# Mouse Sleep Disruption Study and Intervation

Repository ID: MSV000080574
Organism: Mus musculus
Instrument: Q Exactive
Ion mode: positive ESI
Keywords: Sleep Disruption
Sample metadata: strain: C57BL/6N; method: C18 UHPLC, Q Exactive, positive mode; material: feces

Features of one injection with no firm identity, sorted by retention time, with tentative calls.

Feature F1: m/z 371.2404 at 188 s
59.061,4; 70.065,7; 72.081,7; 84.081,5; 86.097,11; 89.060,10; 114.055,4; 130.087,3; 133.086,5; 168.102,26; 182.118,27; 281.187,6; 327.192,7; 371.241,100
Fragments with one fitting formula: 114.055 C5H8NO2+, 89.060 C4H9O2+, 86.097 C5H12N+, 84.081 C5H10N+, 72.081 C4H10N+, 70.065 C4H8N+, 59.061 C2H7N2+. Formula candidates: C16H31N6O4+ (97% of fragment height). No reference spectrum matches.

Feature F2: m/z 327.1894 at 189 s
69.070,4; 72.081,6 = C4H10N+; 86.097,5 = C5H12N+; 89.060,5 = C4H9O2+; 107.049,4; 114.055,33 = C5H8NO2+; 126.055,7 = C6H8NO2+; 133.086,2; 168.102,62 = C9H14NO2+; 169.106,5; 182.118,100 = C10H16NO2+; 183.121,11; 281.186,9 = C15H25N2O3+; 291.195,2
Likely formula C16H26N2O5 ([M+H]+, ion C16H27N2O5+).

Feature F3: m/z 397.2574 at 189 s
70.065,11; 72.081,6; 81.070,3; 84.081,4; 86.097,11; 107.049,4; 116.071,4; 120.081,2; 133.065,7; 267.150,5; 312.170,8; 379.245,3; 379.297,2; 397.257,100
Fragments with one fitting formula: 116.071 C5H10NO2+, 86.097 C5H12N+, 84.081 C5H10N+, 81.070 C6H9+, 72.081 C4H10N+, 70.065 C4H8N+. Formula: undetermined. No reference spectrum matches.

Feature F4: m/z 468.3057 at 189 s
67.055,4 = C5H7+; 70.066,14 = C4H8N+; 72.081,4 = C4H10N+; 84.081,12 = C5H10N+; 86.097,19 = C5H12N+; 95.060,4 = C5H7N2+; 109.102,5 = C8H13+; 110.071,69 = C5H8N3+; 120.081,4; 156.077,100 = C6H10N3O2+; 157.081,5; 194.118,5 = C11H16NO2+; 422.304,6 = C23H40N3O4+; 468.307,70 = C24H42N3O6+ precursor
Tentative composition C24H42N3O6+. This scan alone may not settle the call.

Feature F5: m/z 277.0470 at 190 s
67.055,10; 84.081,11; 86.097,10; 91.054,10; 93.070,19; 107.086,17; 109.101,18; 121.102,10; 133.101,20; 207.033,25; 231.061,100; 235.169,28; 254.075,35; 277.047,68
Fragments with one fitting formula: 121.102 C9H13+, 109.101 C8H13+, 107.086 C8H11+, 93.070 C7H9+, 91.054 C7H7+, 67.055 C5H7+. Formula: undetermined. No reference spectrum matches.

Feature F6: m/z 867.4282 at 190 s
70.065,72 = C4H8N+; 86.097,18 = C5H12N+; 120.081,100; 121.084,8; 132.102,7 = C6H14NO2+; 141.102,3; 199.108,35 = C9H15N2O3+; 227.103,49; 228.107,3; 247.108,3; 279.171,12 = C15H23N2O3+; 292.128,16 = C14H18N3O4+; 374.172,9; 505.265,15
Tentative composition C42H59N8O12+.

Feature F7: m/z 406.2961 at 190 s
70.065,19 = C4H8N+; 81.070,10 = C6H9+; 84.081,11 = C5H10N+; 86.097,20 = C5H12N+; 95.086,11 = C7H11+; 107.085,10 = C8H11+; 109.101,10 = C8H13+; 121.101,10 = C9H13+; 123.117,8 = C9H15+; 285.111,19; 307.264,8 = C20H35O2+; 327.123,19; 388.285,19 = C24H38NO3+; 406.298,100 = C24H40NO4+ precursor
Tentative composition C24H40NO4+. This scan alone may not settle the call.
Chance of each structure: CC(CCC(=O)O)C1CCC2C3C(=NO)CC4CC(O)CCC4(C)C3CCC12C as [M+H]+, p=0.15; 3,6-Diketocholanic acid, CC(CCC(=O)O)C1CCC2C3CC(=O)C4CC(=O)CCC4(C)C3CCC12C as [M+NH4]+, p=0.06; CC(CCC(=O)O)C1CCC2C3CCC4CC(O)CCC4(C)C3CC(=O)NC12C as [M+H]+, p=0.05; CC(CCC(=O)O)C1CCC2C3C(O)CC4CC(N)CCC4(C)C3CC(=O)C12C as [M+H]+, p=0.05; 3,7-Diketocholanic acid, CC(CCC(=O)O)C1CCC2C3C(=O)CC4CC(=O)CCC4(C)C3CCC12C as [M+NH4]+, p=0.05; something else, p=0.64

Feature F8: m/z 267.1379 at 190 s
73.029,5 = C3H5O2+; 89.060,4; 107.049,100 = C7H7O+; 108.053,8; 121.065,10 = C8H9O+; 133.065,30 = C9H9O+; 134.069,4; 135.080,4 = C9H11O+; 147.081,21 = C10H11O+; 159.081,18 = C11H11O+; 173.096,7 = C12H13O+; 222.113,5; 253.118,6; 267.138,28 = C18H19O2+ precursor
Likely formula C18H18O2 ([M+H]+, ion C18H19O2+).
Chance of each structure for C18H18O2 [M+H]+: 4b,5,6,10b,11,12-hexahydrochrysene-2,8-diol, Oc1ccc2c(c1)CCC1c3ccc(O)cc3CCC21, p=0.08; Oc1ccc2c(c1)CCC1(C2)Cc2ccc(O)cc2C1, p=0.05; Oc1ccc2c(c1)CC1(CC2)Cc2ccc(O)cc2C1, p=0.04; something else, p=0.83

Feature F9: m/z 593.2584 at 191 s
70.066,16 = C4H8N+; 86.097,25 = C5H12N+; 99.055,17 = C4H7N2O+; 120.081,13; 132.081,20 = C9H10N+; 159.092,100 = C10H11N2+; 170.060,23; 187.087,27 = C11H11N2O+; 230.129,13 = C13H16N3O+; 258.123,20; 319.111,43; 336.137,21; 344.172,15 = C17H22N5O3+; 345.176,13
Likely formula C30H36N6O5S ([M+H]+, ion C30H37N6O5S+).
Chance of each structure for C30H36N6O5S [M+H]+: CSCCC(NC(=O)C(Cc1c[nH]c2ccccc12)NC(=O)C(Cc1c[nH]c2ccccc12)NC(=O)C(C)N)C(=O)O (in silico), p=0.09; CSCCC(NC(=O)C(Cc1c[nH]c2ccccc12)NC(=O)C(C)NC(=O)C(N)Cc1c[nH]c2ccccc12)C(=O)O (in silico), p=0.06; something else, p=0.85

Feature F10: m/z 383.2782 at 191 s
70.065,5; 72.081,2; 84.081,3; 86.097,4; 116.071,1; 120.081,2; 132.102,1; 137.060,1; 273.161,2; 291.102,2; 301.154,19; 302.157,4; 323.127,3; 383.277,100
Fragments with one fitting formula: 86.097 C5H12N+, 84.081 C5H10N+, 72.081 C4H10N+, 70.065 C4H8N+. Formula: undetermined. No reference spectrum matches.

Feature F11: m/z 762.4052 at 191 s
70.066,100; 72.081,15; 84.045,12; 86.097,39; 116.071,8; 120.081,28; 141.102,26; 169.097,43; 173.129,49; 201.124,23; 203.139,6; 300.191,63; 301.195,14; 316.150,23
Fragments with one fitting formula: 116.071 C5H10NO2+, 86.097 C5H12N+, 84.045 C4H6NO+, 72.081 C4H10N+, 70.066 C4H8N+. Formula: undetermined. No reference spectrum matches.

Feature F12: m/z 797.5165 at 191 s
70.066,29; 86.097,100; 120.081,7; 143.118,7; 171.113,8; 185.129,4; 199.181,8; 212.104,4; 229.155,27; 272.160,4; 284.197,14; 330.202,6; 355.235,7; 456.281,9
Fragments with one fitting formula: 86.097 C5H12N+, 70.066 C4H8N+. Formula: undetermined. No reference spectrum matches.

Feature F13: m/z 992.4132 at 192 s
70.066,100 = C4H8N+; 72.081,8 = C4H10N+; 86.097,12 = C5H12N+; 120.081,9; 125.071,9 = C6H9N2O+; 136.076,74 = C8H10NO+; 159.092,13 = C10H11N2+; 169.076,8 = C11H9N2+; 188.071,29 = C11H10NO2+; 215.082,8 = C12H11N2O2+; 270.123,26 = C15H16N3O2+; 314.149,25; 342.146,12; 765.746,7
[M+H]+ of C50H57N9O13; probably Legumenin, CC(C)C1NC(=O)C2NC(=O)C(Cc3ccc(O)cc3)NC(=O)C3CCCN3C(=O)C3CC(Oc4ccc(cc4)CC(NC1=O)C(=O)NC(C(C)O)C(=O)NC(C(=O)O)Cc1cn2c2ccccc12)C(=O)N3 or a near isomer.
Chance of each structure for C50H57N9O13 [M+H]+: Legumenin, CC(C)C1NC(=O)C2NC(=O)C(Cc3ccc(O)cc3)NC(=O)C3CCCN3C(=O)C3CC(Oc4ccc(cc4)CC(NC1=O)C(=O)NC(C(C)O)C(=O)NC(C(=O)O)Cc1cn2c2ccccc12)C(=O)N3, p=0.38; something else, p=0.62

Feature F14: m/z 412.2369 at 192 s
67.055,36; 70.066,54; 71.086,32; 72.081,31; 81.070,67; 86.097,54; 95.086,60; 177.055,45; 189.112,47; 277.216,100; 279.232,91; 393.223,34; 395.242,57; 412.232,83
Fragments with one fitting formula: 95.086 C7H11+, 86.097 C5H12N+, 81.070 C6H9+, 72.081 C4H10N+, 71.086 C5H11+, 70.066 C4H8N+, 67.055 C5H7+. Formula: undetermined. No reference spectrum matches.

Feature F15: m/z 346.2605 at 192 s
60.045,100 = C2H6NO+; 67.055,6 = C5H7+; 81.070,7 = C6H9+; 86.097,7 = C5H12N+; 123.081,9 = C8H11O+; 142.123,6 = C8H16NO+; 160.133,12 = C8H18NO2+; 173.118,12 = C9H17O3+; 211.133,8; 215.082,26; 275.201,11 = C18H27O2+; 291.195,9; 293.211,10 = C18H29O3+; 346.259,18 = C18H36NO5+ precursor
Tentative composition C18H36NO5+. This scan alone may not settle the call.
